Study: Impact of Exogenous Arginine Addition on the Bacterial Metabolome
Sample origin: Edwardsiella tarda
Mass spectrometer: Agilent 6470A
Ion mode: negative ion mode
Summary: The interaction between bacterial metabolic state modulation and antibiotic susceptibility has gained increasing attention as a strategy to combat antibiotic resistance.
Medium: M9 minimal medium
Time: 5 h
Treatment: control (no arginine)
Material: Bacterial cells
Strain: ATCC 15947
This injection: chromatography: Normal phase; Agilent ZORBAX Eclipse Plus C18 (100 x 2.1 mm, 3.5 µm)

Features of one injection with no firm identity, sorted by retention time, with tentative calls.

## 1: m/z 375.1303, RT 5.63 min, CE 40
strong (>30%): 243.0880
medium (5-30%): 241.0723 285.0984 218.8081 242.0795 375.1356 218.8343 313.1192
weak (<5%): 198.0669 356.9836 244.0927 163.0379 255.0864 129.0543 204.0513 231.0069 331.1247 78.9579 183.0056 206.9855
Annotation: Ion C17H19N4O6-, likely [M-H]- of C17H20N4O6; structure open. The spectrum may be mixed.
Assigned peaks: m/z 198.0669 C11H8N3O-; m/z 241.0723 C12H9N4O2-; m/z 243.0880 C12H11N4O2-; m/z 285.0984 C14H13N4O3-

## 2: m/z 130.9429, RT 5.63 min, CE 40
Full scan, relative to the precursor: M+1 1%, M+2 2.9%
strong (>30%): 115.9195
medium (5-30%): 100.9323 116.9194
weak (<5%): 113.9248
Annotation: Reads as inorganic or metal-containing ion.

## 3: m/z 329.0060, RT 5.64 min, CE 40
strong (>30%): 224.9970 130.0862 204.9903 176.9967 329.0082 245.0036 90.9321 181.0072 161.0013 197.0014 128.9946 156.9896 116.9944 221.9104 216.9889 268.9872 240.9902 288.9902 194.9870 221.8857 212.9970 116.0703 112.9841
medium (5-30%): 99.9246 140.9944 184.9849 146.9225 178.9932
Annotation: Unassigned. The spectrum may be mixed.

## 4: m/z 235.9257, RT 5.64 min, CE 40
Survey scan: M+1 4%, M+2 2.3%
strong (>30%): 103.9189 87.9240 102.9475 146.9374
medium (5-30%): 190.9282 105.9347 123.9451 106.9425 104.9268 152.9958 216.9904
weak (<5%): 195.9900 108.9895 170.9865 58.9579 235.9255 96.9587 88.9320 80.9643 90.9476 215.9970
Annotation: Reads as inorganic or metal-containing ion.

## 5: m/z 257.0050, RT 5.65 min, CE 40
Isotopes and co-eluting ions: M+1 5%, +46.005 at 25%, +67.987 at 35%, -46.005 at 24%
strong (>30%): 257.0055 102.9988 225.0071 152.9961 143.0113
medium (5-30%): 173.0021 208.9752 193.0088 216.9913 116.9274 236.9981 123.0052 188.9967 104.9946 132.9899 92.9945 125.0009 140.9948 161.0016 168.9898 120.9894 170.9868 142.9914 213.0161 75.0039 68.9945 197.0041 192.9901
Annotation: Tentative composition C6H4F7O3-. This scan alone may not settle the call.
Assigned peaks: m/z 68.9945 CF3-; m/z 75.0039 C3HF2-; m/z 92.9945 C3F3-; m/z 102.9988 C4HF2O-; m/z 104.9946 C4F3-; m/z 120.9894 C4F3O-; m/z 123.0052 C4H2F3O-; m/z 132.9899 C5F3O-; m/z 142.9914 C4F5-; m/z 143.0113 C4H3F4O-; m/z 161.0016 C4H2F5O-; m/z 168.9898 C5HF4O2-; m/z 173.0021 C5H2F5O-; m/z 188.9967 C5H2F5O2-; m/z 193.0088 C5H3F6O-; m/z 197.0041 C4H3F6O2-; m/z 236.9981 C6H3F6O3-; m/z 257.0055 C6H4F7O3- precursor

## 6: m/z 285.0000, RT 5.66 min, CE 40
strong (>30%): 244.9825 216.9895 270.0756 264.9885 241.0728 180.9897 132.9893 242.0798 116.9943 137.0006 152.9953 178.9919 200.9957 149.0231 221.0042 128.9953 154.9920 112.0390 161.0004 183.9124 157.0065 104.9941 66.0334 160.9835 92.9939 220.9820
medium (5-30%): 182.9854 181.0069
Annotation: Mass differences fit CH2O2 + H2O to 220.9820. The spectrum may be mixed.

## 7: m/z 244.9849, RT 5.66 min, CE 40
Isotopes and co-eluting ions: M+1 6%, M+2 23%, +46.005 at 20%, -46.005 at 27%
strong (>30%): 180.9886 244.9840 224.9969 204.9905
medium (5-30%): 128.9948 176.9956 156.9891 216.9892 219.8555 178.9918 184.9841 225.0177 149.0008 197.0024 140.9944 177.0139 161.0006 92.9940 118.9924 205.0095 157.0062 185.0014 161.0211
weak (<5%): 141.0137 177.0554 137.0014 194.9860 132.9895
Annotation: Tentative composition C8F7O-. Another ion of the same compound would help confirm this.

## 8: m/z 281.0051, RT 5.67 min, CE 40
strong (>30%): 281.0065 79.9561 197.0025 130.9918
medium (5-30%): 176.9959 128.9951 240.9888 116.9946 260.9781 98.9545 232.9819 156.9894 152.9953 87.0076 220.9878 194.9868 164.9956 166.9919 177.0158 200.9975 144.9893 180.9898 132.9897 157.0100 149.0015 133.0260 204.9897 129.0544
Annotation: Tentative composition C8H4F7O3-. Another ion of the same compound would help confirm this. The spectrum may be mixed.
Assigned peaks: m/z 87.0076 C3H3O3-; m/z 116.9946 C5F3-; m/z 132.9897 C5F3O-; m/z 133.0260 C6H4F3-; m/z 156.9894 C2F7-; m/z 164.9956 C6HF4O-; m/z 180.9898 C6HF4O2-; m/z 232.9819 C7F7O-; m/z 281.0065 C8H4F7O3- precursor

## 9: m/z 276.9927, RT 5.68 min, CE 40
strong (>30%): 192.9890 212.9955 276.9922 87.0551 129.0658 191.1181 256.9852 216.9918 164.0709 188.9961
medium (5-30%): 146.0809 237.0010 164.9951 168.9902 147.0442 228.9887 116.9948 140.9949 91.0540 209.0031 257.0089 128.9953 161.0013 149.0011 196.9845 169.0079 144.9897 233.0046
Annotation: Tentative composition C8H3F6O4-. Another ion of the same compound would help confirm this. The spectrum may be mixed.

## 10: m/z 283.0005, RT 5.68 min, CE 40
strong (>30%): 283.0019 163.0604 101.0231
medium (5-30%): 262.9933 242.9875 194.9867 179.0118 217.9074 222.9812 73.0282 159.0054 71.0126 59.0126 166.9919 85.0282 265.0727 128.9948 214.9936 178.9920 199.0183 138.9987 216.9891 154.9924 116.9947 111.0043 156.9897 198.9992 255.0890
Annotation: Mass differences fit HF to 262.9933. The spectrum may be mixed.

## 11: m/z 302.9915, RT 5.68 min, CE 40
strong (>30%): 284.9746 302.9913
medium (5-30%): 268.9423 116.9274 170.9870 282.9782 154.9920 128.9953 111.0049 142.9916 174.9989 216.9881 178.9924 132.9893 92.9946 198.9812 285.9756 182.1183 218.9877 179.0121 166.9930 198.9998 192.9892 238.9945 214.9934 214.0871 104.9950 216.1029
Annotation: No annotation. The spectrum may be mixed.

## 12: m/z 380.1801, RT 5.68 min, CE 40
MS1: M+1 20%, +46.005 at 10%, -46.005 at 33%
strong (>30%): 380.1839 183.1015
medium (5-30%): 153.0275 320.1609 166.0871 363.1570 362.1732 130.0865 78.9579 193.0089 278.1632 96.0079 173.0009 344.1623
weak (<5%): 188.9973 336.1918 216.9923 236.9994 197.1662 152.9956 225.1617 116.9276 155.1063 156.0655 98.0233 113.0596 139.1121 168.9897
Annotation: Unknown.

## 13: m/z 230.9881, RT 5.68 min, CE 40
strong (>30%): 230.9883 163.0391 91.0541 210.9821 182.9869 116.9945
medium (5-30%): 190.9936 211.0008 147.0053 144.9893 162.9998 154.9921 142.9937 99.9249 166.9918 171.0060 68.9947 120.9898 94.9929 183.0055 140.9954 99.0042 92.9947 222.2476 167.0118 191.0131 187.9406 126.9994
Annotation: Tentative composition C7HF6O2-. This scan alone may not settle the call. The spectrum may be mixed.

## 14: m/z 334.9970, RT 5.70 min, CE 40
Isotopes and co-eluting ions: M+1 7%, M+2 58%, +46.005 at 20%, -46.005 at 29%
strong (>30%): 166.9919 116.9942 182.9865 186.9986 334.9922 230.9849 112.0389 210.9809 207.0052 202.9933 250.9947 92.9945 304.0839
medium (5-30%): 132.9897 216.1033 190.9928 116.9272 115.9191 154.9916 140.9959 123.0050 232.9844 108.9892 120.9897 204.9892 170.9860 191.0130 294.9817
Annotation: The ion at 166.9919 would be the monomer if this is a proton-bound dimer.

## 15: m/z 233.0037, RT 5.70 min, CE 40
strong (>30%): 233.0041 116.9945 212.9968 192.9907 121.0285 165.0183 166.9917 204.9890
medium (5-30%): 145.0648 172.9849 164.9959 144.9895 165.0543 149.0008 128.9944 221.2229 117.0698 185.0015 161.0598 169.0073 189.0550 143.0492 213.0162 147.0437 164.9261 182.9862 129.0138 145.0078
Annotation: Tentative composition C7H3F6O2-. Another ion of the same compound would help confirm this. The spectrum may be mixed.
